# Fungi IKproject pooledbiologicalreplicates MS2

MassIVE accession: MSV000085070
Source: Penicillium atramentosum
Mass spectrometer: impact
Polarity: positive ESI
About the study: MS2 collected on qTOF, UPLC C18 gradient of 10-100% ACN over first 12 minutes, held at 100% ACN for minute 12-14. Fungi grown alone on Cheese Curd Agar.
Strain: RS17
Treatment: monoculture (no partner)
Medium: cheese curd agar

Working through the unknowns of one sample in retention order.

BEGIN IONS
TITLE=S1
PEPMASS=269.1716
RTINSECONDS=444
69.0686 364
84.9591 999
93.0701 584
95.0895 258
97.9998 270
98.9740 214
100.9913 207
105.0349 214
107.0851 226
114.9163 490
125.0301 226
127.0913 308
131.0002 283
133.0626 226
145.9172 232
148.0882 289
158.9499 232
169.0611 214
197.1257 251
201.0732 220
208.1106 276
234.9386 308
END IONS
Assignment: Not annotated.

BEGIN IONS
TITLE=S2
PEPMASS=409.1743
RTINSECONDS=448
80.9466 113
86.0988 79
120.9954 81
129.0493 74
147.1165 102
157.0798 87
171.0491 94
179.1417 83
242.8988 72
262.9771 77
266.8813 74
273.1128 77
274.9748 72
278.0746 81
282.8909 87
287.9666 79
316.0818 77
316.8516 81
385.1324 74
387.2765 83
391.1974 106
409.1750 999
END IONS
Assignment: Tentative composition C21H26N2NaO5+. This ion alone may not settle the call.

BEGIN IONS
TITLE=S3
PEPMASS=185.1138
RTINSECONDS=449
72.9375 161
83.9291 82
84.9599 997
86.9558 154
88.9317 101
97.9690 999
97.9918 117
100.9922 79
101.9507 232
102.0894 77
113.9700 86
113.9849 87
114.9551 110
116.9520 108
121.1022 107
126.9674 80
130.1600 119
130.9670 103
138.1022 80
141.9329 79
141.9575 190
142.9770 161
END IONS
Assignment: Unknown.

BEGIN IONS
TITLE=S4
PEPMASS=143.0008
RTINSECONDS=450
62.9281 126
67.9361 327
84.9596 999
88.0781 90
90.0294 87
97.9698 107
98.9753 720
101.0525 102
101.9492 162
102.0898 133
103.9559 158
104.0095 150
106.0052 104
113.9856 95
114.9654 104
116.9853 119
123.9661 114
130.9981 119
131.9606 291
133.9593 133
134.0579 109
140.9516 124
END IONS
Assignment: No annotation.

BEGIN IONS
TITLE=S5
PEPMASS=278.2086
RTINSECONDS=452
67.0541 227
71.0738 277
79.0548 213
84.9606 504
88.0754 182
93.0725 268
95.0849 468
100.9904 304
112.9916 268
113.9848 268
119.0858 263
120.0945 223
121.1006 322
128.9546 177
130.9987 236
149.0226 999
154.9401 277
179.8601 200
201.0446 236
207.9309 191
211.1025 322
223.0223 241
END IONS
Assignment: Low-mass fragments fit 88.0754 C4H10NO+, 67.0541 C5H7+.

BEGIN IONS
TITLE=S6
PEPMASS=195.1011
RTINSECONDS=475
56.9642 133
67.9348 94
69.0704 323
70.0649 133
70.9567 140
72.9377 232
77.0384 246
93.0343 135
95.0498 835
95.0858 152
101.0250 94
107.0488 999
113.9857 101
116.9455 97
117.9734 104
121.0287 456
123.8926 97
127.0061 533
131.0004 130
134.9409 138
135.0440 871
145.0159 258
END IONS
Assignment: Low-mass fragments fit 95.0858 C7H11+, 77.0384 C6H5+, 70.0649 C4H8N+, 69.0704 C5H9+.

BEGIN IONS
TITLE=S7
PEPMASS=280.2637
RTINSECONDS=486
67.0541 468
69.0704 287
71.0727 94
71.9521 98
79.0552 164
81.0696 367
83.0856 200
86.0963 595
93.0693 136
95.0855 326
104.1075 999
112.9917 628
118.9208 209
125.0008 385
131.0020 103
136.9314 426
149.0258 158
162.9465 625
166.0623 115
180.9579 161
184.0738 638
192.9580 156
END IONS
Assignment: Low-mass fragments fit 104.1075 C5H14NO+, 95.0855 C7H11+, 86.0963 C5H12N+, 83.0856 C6H11+, 79.0552 C6H7+, 69.0704 C5H9+, 67.0541 C5H7+. Possible markers: 104.1075 (choline).

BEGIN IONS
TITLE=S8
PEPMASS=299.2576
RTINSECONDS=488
67.0550 385 C5H7+
69.0708 570 C5H9+
71.0863 513 C5H11+
79.0535 217 C6H7+
81.0701 999 C6H9+
83.0849 619 C6H11+
85.1005 358 C6H13+
91.0545 314 C7H7+
93.0710 181 C7H9+
95.0858 729 C7H11+
96.0923 252
97.0642 203 C6H9O+
97.1007 239 C7H13+
119.0852 637 C9H11+
121.1015 336 C9H13+
122.1059 181
123.1156 190
133.0984 221
149.9454 190
194.9038 181
197.0817 314
267.7830 195
END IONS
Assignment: Tentative composition C18H35O3+.
Possible structures for C18H34O3 [M+H]+ (probability): FA 18:1+1O, CCCCCCCCC1OC1CCCCCCCC(=O)O, p=0.10 | 7-Hydroxy-8,14-dimethyl-9-hexadecenoic A, CCC(C)CCCC=CC(C)C(O)CCCCCC(=O)O, p=0.05 | none of these, p=0.85
